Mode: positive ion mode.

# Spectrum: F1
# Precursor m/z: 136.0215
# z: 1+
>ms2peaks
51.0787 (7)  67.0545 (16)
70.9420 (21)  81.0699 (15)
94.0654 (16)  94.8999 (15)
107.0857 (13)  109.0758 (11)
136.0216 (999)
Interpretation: Reads as inorganic or metal-containing ion. A better scan would help confirm this. (p = 0.78). Retention time: 8.8 min.

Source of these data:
Sample origin: Mus musculus
Mass spectrometer: Q Exactive
Preparation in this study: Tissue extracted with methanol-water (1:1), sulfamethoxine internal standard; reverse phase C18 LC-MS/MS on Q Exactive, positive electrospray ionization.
Sample metadata: material: adrenal gland; extract: methanol-water (1:1); method: C18 reverse phase, positive ESI, Q Exactive; sex: female
Study: ABX 3D Mouse Plates 17-21
